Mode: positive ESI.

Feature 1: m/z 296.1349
171.088 999 C6H11N4O2+
149.025 311
123.055 283 C6H7N2O+
71.058 272
141.079 239
156.066 168 C7H10NO3+
156.073 151
251.112 128 C11H15N4O3+ (CH3NO lost)
114.064 115
181.076 108
Result: Ion C12H18N5O4+, likely [M+H]+ of C12H17N5O4; structure open. (p = 0.83). tR 2.2 min.

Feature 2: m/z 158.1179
95.087 999 C7H11+ (CH5NO2 lost)
67.055 302 C5H7+ (C3H9NO2 lost)
143.073 290
115.056 287
81.071 241 C6H9+ (C2H7NO2 lost)
91.057 180
93.068 167
41.042 166
79.056 140 C6H7+ (C2H9NO2 lost)
65.043 140
Result: Ion formula C8H16NO2+; adduct and structure open. Class: Carboxylic acids and derivatives. A better scan would help confirm this. (p = 0.97). tR 2.3 min.

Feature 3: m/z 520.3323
503.306 999 C22H47O12+ (NH3 lost)
133.087 512 C6H13O3+
520.337 476 precursor
281.054 447
177.113 378 C8H17O4+
89.059 360 C4H9O2+
282.052 238
282.066 136
459.306 99
87.043 97 C4H7O2+
Result: [M+NH4]+ of C22H46O12; best candidate, uncertain: undecaethylene glycol, OCCOCCOCCOCCOCCOCCOCCOCCOCCOCCOCCO. Class: Organooxygen compounds. (p = 0.64). tR 2.4 min.
Candidates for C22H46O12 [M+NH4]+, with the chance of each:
  undecaethylene glycol, OCCOCCOCCOCCOCCOCCOCCOCCOCCOCCOCCO, p=64%
  something else, p=36%

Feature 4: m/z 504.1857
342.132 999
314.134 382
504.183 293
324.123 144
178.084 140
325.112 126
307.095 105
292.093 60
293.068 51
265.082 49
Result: Neutral losses: C6H10O5 to 342.132, C6H12O6 to 324.123. Formula candidates: C23H31NNaO10+ (score 0.22, explains 100%). tR 2.4 min.

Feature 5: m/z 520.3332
503.308 999 C22H47O12+ (NH3 lost)
520.331 684 precursor
89.060 509 C4H9O2+
133.086 412 C6H13O3+
177.114 314 C8H17O4+
282.054 229
281.054 174
503.345 160
45.037 135
265.006 95
Result: [M+NH4]+ of C22H46O12; best candidate, uncertain: undecaethylene glycol, OCCOCCOCCOCCOCCOCCOCCOCCOCCOCCOCCO. Class: Organooxygen compounds. (p = 0.64). tR 2.5 min.
Candidates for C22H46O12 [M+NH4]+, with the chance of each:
  undecaethylene glycol, OCCOCCOCCOCCOCCOCCOCCOCCOCCOCCOCCO, p=64%
  something else, p=36%

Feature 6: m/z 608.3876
608.383 999 precursor
591.358 640 C26H55O14+ (NH3 lost)
89.060 358 C4H9O2+ from *CCOCCO
133.087 288 C6H13O3+ from *CCOCCOCCO
177.113 205 C8H17O4+ from *CCOCCOCCOCCO
243.095 120
353.227 82
591.398 80
87.043 77 C4H7O2+
45.036 74
Result: Likely HO-PEG13-OH, OCCOCCOCCOCCOCCOCCOCCOCCOCCOCCOCCOCCOCCO (C26H54O14, [M+NH4]+). (p = 0.72). tR 2.6 min.
Candidates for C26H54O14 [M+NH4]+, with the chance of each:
  HO-PEG13-OH, OCCOCCOCCOCCOCCOCCOCCOCCOCCOCCOCCOCCOCCO, p=72%
  something else, p=28%

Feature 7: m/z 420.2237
205.121 999 C13H17O2+
161.134 291 C12H17+
119.085 274 C9H11+
177.126 253
223.135 149 C13H19O3+
420.221 136 precursor
171.138 93 C10H19O2+
159.114 90
80.049 68
367.038 55
Result: Ion C19H34NO9+, likely [M+NH4]+ of C19H30O9; structure open. (p = 0.90). tR 2.6 min.

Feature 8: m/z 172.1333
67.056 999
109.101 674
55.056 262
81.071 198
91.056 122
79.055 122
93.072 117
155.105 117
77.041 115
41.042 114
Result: Ion formula C9H18NO2+; adduct and structure open. A better scan would help confirm this. Much of the strong signal is not assigned to this ion. tR 2.7 min.

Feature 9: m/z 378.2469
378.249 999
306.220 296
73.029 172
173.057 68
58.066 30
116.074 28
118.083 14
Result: Tentative composition C18H36NO7+. A better scan would help confirm this. tR 2.7 min.

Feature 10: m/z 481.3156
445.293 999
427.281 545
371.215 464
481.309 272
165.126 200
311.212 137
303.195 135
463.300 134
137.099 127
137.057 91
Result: Ion formula C27H45O7+; adduct and structure open. A better scan would help confirm this. tR 2.8 min.

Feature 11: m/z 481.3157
445.295 999 C27H41O5+ (2 H2O lost)
371.226 631
427.280 364
165.131 268
303.198 174 C19H27O3+
107.085 116 C8H11+
303.209 98
409.268 97
319.187 93
145.098 87
Result: Likely Ecdysterone, CC(C)(O)CCC(O)C(C)(O)C1CCC2(O)C3=CC(=O)C4CC(O)C(O)CC4(C)C3CCC12C (C27H44O7, [M+H]+). Class: Steroids and steroid derivatives. A better scan would help confirm this. (p = 0.72). tR 2.8 min.
Candidates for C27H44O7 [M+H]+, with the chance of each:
  Ecdysterone, CC(C)(O)CCC(O)C(C)(O)C1CCC2(O)C3=CC(=O)C4CC(O)C(O)CC4(C)C3CCC12C, p=72%
  CC(C)(O)CCC(O)C(C)(O)C1CCC(=O)C23CC(=O)C4CC(O)C(O)CC4(C)C2CCC13C, p=3%
  something else, p=25%

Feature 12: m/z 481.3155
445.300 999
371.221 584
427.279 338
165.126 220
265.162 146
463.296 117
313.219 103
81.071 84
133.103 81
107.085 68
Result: Ion formula C27H45O7+; adduct and structure open. Another ion of the same compound would help confirm this. tR 2.9 min.

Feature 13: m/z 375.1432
179.072 999 C10H11O3+
161.060 431 C10H9O2+
147.042 350
91.053 275
119.050 167 C8H7O+
127.888 154
151.039 125 C8H7O3+
151.085 83
143.879 81
228.879 51
Result: Ion C20H23O7+, likely [M+H]+ of C20H22O7; structure open. (p = 0.75). tR 2.9 min.

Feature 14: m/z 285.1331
69.035 999
93.069 839 C7H9+
83.050 796 C5H7O+
121.063 661
85.029 494 C4H5O2+
91.054 481 C7H7+
77.038 398 C6H5+
129.052 382
103.041 375 C4H7O3+
111.044 212 C6H7O2+
Result: Ion C14H21O6+, likely [M+H]+ of C14H20O6; structure open. (p = 0.98). tR 2.9 min.

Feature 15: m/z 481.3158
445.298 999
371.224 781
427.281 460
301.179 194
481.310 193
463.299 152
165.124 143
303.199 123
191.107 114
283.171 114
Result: Ion formula C27H45O7+; adduct and structure open. Another ion of the same compound would help confirm this. tR 3.0 min.

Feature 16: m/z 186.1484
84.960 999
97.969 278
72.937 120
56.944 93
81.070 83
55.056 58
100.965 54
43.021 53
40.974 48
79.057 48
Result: Tentative composition C10H20NO2+. Another ion of the same compound would help confirm this. Much of the strong signal is not assigned to this ion. tR 3.0 min.

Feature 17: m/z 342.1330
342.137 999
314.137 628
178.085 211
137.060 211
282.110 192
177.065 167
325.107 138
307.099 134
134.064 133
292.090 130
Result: Tentative composition C19H20NO5+. tR 3.0 min.

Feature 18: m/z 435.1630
181.049 999 C9H9O4+
233.083 689 C13H13O4+
167.071 651 C9H11O3+
157.084 579
387.136 409
145.070 300
417.169 276
187.077 270 C12H11O2+
283.050 245
131.048 190 C9H7O+
Result: Tentative composition C22H27O9+. A better scan would help confirm this. (p = 0.73). tR 3.0 min.
Candidates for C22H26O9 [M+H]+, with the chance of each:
  Ciwujiatone, COc1cc(C(=O)C2COC(c3cc(OC)c(O)c(OC)c3)C2CO)cc(OC)c1O, p=24%
  something else, p=76%

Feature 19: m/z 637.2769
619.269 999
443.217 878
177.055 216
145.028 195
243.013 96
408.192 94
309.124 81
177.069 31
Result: Neutral losses: H2O to 619.269. Formula candidates: C37H42NaO8+ (score 0.26, explains 100%); C34H41N2O10+ (score 0.17, explains 100%). tR 3.2 min.

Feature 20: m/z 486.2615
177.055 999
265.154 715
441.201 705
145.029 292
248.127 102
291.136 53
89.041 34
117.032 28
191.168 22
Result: Neutral losses: C2H7N to 441.201. Formula candidates: C24H41NO7P+ (score 0.32, explains 94%). tR 3.3 min.

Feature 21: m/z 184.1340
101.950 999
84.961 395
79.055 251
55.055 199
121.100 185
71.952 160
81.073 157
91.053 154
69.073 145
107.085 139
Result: Ion formula C10H18NO2+; adduct and structure open. Much of the strong signal is not assigned to this ion. tR 3.3 min.

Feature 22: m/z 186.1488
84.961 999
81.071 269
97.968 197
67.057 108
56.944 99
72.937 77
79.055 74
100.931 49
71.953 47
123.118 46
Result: Ion formula C10H20NO2+; adduct and structure open. Much of the strong signal is not assigned to this ion. tR 3.3 min.

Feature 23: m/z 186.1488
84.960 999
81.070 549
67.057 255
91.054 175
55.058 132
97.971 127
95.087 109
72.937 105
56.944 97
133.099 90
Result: Ion formula C10H20NO2+; adduct and structure open. A better scan would help confirm this. Much of the strong signal is not assigned to this ion. tR 3.4 min.

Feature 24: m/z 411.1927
177.054 999 C10H9O3+ feruloyl acylium
145.026 627 C4H5N2O4+
147.046 477 C9H7O2+ coumaroyl acylium
235.146 397 C13H19N2O2+ from *NCCCCNC(=O)C=Cc1ccc(O)cc1
265.153 288 C14H21N2O3+
117.033 287 C8H5O+
411.198 262
218.116 221
149.059 83
119.049 74 C8H7O+ from *C=Cc1ccc(O)cc1
Result: Likely COc1cc(C=CC(=O)NCCCCNC(=O)C=Cc2ccc(O)cc2)ccc1O (C23H26N2O5, [M+H]+). (p = 0.73). tR 3.4 min.
Candidates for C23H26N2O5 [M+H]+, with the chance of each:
  COc1cc(C=CC(=O)NCCCCNC(=O)C=Cc2ccc(O)cc2)ccc1O, p=73%
  Coumaroyl feruloylputrescine, COc1cc(C=CC(=O)N(CCCCN)C(=O)C=Cc2ccc(O)cc2)ccc1O, p=4%
  something else, p=23%

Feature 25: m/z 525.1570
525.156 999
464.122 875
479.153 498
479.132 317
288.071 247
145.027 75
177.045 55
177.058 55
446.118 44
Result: Neutral losses: CH2O2 to 479.153. Formula candidates: C19H29N2O15+ (score 0.43, explains 100%). tR 3.4 min.

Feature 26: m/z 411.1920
177.056 999 C10H9O3+ feruloyl acylium
265.156 555 C14H21N2O3+
411.193 485 precursor
145.029 464 C9H5O2+
147.043 445 C9H7O2+ coumaroyl acylium
235.147 296
218.116 217
217.062 163 C11H9N2O3+
117.030 119 C3H5N2O3+
261.123 119 C14H17N2O3+
Result: Likely COc1cc(C=CC(=O)NCCCCNC(=O)C=Cc2ccc(O)cc2)ccc1O (C23H26N2O5, [M+H]+). Class: Cinnamic acids and derivatives. (p = 0.72). tR 3.5 min.
Candidates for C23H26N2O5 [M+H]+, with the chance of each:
  COc1cc(C=CC(=O)NCCCCNC(=O)C=Cc2ccc(O)cc2)ccc1O, p=72%
  Coumaroyl feruloylputrescine, COc1cc(C=CC(=O)N(CCCCN)C(=O)C=Cc2ccc(O)cc2)ccc1O, p=4%
  something else, p=24%

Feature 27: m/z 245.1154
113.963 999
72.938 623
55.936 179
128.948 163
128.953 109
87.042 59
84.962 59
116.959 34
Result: Tentative composition C10H22KO4+. Another ion of the same compound would help confirm this. Much of the strong signal is not assigned to this ion. tR 3.5 min.

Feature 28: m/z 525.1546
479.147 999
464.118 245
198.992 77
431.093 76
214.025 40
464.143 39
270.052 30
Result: Neutral losses: CH2O2 to 479.147. Formula candidates: C23H29N2O10S+ (score 0.23, explains 100%); C25H31Cl2N2O6+ (score 0.10, explains 100%). tR 3.5 min.

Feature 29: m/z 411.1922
177.055 999 C10H9O3+ feruloyl acylium
145.028 618 C9H5O2+
147.043 422 C9H7O2+ coumaroyl acylium
235.145 319 C13H19N2O2+ from *NCCCCNC(=O)C=Cc1ccc(O)cc1
265.151 298
117.033 112 C8H5O+
248.127 104 C14H18NO3+ from *CCCCNC(=O)C=Cc1ccc(O)c(OC)c1
218.120 87 C13H16NO2+ from *CCCCNC(=O)C=Cc1ccc(O)cc1
119.047 64
261.118 45
Result: Likely COc1cc(C=CC(=O)NCCCCNC(=O)C=Cc2ccc(O)cc2)ccc1O (C23H26N2O5, [M+H]+). Class: Cinnamic acids and derivatives. (p = 0.73). tR 3.5 min.
Candidates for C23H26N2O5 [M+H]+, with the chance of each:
  COc1cc(C=CC(=O)NCCCCNC(=O)C=Cc2ccc(O)cc2)ccc1O, p=73%
  Coumaroyl feruloylputrescine, COc1cc(C=CC(=O)N(CCCCN)C(=O)C=Cc2ccc(O)cc2)ccc1O, p=4%
  something else, p=23%

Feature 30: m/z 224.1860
45.037 999
89.061 914 C4H9O2+
101.097 234 C6H13O+
207.160 200 C10H23O4+ (NH3 lost)
133.086 190
151.096 162 C6H15O4+ (C4H11N lost)
57.073 151
208.032 108
55.058 79
83.091 62
Result: Ion formula C10H26NO4+; adduct and structure open. Class: Organooxygen compounds. (p = 1.00). tR 3.6 min.

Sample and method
Source given for the study: unidentified soil organisms
MS platform: TripleTOF 5600
Sample: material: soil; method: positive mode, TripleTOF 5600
Data set: Nitrogen deposition soil samples
Tags: untargeted soil metabolomics
